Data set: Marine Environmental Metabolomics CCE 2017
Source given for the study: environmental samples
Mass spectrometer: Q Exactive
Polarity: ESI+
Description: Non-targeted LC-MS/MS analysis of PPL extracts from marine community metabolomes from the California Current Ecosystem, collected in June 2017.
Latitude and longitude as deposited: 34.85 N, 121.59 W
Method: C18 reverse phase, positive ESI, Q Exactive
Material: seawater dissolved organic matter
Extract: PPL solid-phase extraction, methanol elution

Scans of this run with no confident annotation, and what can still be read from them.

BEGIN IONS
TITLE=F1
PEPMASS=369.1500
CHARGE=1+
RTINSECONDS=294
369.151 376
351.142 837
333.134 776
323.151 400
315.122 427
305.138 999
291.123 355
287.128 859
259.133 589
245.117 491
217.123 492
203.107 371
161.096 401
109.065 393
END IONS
Low-mass fragments fit 109.065 C7H9O+.

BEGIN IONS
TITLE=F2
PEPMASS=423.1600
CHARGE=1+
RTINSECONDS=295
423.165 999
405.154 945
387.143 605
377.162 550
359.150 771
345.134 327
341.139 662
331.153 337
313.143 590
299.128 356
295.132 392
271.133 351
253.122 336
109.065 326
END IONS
Likely calcium adduct ion: CaC16H33NO7S+. This scan alone may not settle the call.

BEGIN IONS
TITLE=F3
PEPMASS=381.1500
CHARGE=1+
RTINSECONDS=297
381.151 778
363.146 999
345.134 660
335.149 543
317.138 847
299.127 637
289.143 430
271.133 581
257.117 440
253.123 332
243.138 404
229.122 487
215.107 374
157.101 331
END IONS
Low-mass fragments fit 157.101 C12H13+.

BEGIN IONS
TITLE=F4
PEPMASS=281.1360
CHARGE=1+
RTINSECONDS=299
281.136 999 precursor
263.127 116
235.132 88
221.117 46 C13H17O3+ loss of H5NaO2
217.122 82
207.138 73 C13H19O2+ loss of H3NaO3
207.100 40 C10H16NaO3+ loss of C3H6O2
175.111 46 C12H15O+
151.074 70
148.112 59
117.070 49 C9H9+
114.063 42
113.060 54 C6H9O2+
91.054 48 C7H7+
END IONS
Best ion formula, uncertain: C13H22NaO5+. This spectrum alone may not be enough to confirm it.

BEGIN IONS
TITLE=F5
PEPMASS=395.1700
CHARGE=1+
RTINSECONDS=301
395.171 918 precursor
377.162 999
377.122 391
359.150 874 C20H23O6+ loss of 2 H2O
349.166 402 C19H25O6+ loss of CH2O2
341.139 396 C20H21O5+ loss of 3 H2O
331.154 968 C19H23O5+ loss of CH2O2 + H2O
331.117 525 C18H19O6+ loss of C2H8O2
313.143 839 C19H21O4+ loss of CH6O4
285.148 641 C18H21O3+
271.133 442 C17H19O3+
267.138 425 C18H19O2+
243.138 397 C16H19O2+
215.107 412 C14H15O2+
END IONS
Likely formula C20H26O8 ([M+H]+, ion C20H27O8+). Class: Prenol lipids.

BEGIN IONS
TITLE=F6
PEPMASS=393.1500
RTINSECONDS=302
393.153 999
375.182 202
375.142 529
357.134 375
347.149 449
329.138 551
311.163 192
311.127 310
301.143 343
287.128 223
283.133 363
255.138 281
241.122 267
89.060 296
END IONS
Likely calcium adduct ion: CaC15H31NO6S+.

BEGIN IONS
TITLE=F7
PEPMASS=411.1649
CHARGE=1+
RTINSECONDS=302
411.164 736 precursor
393.153 999 C20H25O8+ loss of H2O
375.145 799 C20H23O7+ loss of 2 H2O
365.162 410
357.133 516 C20H21O6+ loss of 3 H2O
347.150 866 C19H23O6+ loss of CH2O2 + H2O
333.134 468 C18H21O6+ loss of C2H6O3
329.139 881 C19H21O5+ loss of CH6O4
311.127 502 C19H19O4+
301.143 669 C18H21O4+
287.128 458 C17H19O4+
255.138 392 C17H19O2+
241.123 414 C16H17O2+
119.086 410 C9H11+
END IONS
[M+H]+ of C20H26O9; a weak lead is Bruceine D, CC1=CC(=O)C(O)C2(C)C1CC1OC(=O)C(O)C3(O)C4(C)OCC13C2C(O)C4O or something close to it.

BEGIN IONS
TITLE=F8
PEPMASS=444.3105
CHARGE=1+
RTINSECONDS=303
444.312 999 precursor
426.300 159 C27H40NO3+ loss of H2O
409.193 11
409.150 23
391.181 14
391.134 31
381.155 11
363.144 22
345.134 21
303.123 10
173.096 16 C12H13O+
132.102 33 C6H14NO2+
104.107 149 C5H14NO+
86.096 22 C5H12N+
END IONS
Best ion formula, uncertain: C27H42NO4+.
